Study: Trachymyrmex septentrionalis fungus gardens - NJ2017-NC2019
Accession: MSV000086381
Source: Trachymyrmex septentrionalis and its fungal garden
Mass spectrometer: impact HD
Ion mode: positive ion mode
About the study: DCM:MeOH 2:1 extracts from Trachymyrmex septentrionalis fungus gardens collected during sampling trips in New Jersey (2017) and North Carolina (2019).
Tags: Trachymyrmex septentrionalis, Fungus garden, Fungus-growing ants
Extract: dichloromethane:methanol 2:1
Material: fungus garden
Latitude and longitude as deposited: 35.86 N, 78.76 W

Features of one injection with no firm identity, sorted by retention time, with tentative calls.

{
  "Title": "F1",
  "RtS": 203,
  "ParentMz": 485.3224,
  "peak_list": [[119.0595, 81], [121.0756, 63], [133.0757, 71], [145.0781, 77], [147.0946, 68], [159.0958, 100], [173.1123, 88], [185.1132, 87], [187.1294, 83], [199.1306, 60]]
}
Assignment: Small ions: 133.0757 C8H9N2+, 121.0756 C7H9N2+.

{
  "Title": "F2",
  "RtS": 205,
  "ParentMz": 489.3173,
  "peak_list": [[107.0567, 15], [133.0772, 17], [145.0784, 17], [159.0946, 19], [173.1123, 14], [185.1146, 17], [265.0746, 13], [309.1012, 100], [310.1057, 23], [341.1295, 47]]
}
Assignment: Not annotated.

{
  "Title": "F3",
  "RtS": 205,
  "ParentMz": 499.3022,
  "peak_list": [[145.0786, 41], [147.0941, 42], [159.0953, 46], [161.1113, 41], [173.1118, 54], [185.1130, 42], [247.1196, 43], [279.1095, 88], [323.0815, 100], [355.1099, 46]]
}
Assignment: Unassigned.

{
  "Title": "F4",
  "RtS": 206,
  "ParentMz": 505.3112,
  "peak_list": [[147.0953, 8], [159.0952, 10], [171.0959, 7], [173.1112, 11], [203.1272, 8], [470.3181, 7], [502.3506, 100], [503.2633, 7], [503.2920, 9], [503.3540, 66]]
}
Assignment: No confident match or formula.

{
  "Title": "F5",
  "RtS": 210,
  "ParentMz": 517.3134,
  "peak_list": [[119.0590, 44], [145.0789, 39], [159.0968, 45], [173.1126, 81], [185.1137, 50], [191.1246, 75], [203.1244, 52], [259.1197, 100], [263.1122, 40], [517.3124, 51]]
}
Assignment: No confident match or formula.

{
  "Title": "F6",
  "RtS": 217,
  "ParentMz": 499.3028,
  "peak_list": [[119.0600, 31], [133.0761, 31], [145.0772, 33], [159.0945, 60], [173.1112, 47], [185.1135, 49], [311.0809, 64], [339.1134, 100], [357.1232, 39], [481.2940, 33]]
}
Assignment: Small ions: 133.0761 C8H9N2+, 119.0600 C7H7N2+.

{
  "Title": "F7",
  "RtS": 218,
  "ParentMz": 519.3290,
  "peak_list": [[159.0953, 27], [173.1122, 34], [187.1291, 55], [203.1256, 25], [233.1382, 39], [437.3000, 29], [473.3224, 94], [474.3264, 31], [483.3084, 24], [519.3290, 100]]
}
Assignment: Precursor loses CH2O2 to 473.3224.

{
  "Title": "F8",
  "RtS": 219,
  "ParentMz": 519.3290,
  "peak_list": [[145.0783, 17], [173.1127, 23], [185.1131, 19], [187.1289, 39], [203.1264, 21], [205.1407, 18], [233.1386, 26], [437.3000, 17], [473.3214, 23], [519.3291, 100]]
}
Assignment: Precursor loses CH2O2 to 473.3214.

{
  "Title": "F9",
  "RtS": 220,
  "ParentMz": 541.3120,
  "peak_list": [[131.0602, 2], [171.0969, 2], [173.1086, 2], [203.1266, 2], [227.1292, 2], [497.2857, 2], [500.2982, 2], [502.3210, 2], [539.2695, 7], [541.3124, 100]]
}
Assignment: Small ions: 131.0602 C8H7N2+.

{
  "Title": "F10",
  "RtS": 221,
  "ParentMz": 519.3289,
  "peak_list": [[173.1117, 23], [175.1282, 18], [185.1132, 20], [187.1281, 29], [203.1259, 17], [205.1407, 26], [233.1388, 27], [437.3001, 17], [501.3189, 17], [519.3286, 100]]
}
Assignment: Not annotated.

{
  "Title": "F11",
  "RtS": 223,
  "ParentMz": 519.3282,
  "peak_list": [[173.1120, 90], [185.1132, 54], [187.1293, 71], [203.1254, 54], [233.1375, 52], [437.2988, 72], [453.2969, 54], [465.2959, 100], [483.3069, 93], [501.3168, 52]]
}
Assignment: Precursor loses H2O to 501.3168, 2 H2O to 483.3069, 3 H2O to 465.2959.

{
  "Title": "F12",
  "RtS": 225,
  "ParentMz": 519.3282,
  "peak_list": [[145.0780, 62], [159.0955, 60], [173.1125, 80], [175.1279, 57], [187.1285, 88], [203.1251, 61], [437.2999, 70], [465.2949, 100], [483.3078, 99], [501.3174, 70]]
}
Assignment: Precursor loses H2O to 501.3174, 3 H2O to 465.2949.

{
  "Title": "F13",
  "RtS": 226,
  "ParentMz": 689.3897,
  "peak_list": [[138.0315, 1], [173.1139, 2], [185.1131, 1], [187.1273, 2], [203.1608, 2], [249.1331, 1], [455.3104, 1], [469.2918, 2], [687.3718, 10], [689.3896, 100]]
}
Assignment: Ion formula probably C36H58NaO11+. A better scan would help confirm this.

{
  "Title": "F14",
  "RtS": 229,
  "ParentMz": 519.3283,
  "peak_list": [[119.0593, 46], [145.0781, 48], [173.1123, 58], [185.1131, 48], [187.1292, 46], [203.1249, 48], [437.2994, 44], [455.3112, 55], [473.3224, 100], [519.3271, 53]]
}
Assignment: Precursor loses CH2O2 to 473.3224, CH2O2 + H2O to 455.3112.

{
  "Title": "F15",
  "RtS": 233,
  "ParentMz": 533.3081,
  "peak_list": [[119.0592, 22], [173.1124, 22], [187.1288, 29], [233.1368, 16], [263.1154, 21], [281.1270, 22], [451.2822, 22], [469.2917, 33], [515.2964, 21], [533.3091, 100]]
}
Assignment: Precursor loses H2O to 515.2964, CH2O2 + H2O to 469.2917.
